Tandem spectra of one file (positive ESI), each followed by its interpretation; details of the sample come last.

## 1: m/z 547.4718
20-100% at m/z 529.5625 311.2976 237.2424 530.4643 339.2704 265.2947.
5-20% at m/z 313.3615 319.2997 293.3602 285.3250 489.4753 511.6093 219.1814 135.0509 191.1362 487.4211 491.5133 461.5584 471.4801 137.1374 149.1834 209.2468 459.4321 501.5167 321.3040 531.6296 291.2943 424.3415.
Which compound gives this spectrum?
Ion formula C35H63O4+; adduct and structure open. A better scan would help confirm this. Much of the strong signal is not assigned to this ion. Eluted at 42.9 min.

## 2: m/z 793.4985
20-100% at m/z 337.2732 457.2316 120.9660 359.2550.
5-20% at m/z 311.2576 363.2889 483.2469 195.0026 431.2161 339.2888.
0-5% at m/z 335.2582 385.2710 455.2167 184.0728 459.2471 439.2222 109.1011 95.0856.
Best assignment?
Tentative composition C42H75NaO10P+. Eluted at 43.3 min.
Fragment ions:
  359.2550: C21H36NaO3+
  335.2582: C21H35O3+
  311.2576: C19H35O3+
  195.0026: C3H9NaO6P+

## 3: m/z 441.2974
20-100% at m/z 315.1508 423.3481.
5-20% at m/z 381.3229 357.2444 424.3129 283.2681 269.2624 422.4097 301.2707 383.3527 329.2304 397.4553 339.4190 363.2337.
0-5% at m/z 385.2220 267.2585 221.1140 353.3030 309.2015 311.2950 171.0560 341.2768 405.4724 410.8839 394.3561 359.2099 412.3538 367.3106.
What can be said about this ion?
Tentative composition C26H42NaO4+. Eluted at 43.5 min.

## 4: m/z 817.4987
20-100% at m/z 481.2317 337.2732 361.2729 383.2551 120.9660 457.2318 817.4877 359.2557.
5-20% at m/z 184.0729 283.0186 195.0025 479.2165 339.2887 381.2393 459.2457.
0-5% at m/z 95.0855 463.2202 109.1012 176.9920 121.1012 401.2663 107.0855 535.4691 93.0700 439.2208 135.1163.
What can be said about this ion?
Tentative composition C44H75NaO10P+. Eluted at 44.2 min.
Fragment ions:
  463.2202: C23H37NaO6P+
  459.2457: C21H41NaO7P+
  337.2732: C21H37O3+
  283.0186: C6H13NaO9P+
  195.0025: C3H9NaO6P+
  184.0729: C9H12O4+•
  109.1012: C8H13+
  95.0855: C7H11+

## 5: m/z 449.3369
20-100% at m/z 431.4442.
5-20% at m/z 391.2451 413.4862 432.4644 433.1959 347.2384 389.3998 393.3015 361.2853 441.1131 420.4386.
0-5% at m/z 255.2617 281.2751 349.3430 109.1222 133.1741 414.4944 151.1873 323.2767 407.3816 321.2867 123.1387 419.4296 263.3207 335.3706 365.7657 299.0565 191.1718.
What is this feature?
Tentative composition C26H45N2O4+. A better scan would help confirm this. Much of the strong signal is not assigned to this ion. Eluted at 44.3 min.

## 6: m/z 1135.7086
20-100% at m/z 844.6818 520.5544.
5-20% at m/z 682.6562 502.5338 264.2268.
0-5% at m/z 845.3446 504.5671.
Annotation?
C57H103N2O20+; most likely C57H104N2O21 as [M+H-H2O]+. No structure assigned. A better scan would help confirm this. Estimated probability 0.75. Eluted at 44.5 min.
Fragment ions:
  502.5338: C35H68N+
Possible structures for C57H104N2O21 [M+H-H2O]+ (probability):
  GM3 d18:1/16:0, CCCCCCCCCCCCCC=CC(O)C(COC1OC(CO)C(OC2OC(CO)C(O)C(OC3(C(=O)O)CC(O)C(NC(C)=O)C(C(O)C(O)CO)O3)C2O)C(O)C1O)NC(=O)CCCCCCCCCCCCCCC, p=21%
  none of these, p=79%

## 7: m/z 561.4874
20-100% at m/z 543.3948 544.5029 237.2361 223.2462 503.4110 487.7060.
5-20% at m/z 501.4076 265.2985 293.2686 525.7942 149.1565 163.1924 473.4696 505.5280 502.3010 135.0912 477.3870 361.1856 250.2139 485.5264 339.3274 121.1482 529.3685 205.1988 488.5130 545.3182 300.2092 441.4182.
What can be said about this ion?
Ion formula C36H65O4+; adduct and structure open. A better scan would help confirm this. Much of the strong signal is not assigned to this ion. Eluted at 44.6 min.

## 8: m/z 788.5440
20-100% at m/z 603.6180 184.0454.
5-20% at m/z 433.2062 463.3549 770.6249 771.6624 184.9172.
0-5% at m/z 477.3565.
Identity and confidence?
Tentative composition C42H79NO10P+. Much of the strong signal is not assigned to this ion. Eluted at 45.1 min.

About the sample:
Organism or sample type: Homo sapiens
Mass spectrometer: LTQ Orbitrap Velos
Time: 0 h
Treatment: icMERS-CoV infection
Material: primary human airway epithelial cells
Method: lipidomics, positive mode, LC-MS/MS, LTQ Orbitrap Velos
Extract: MPLEx chloroform/methanol, lipid phase
Study: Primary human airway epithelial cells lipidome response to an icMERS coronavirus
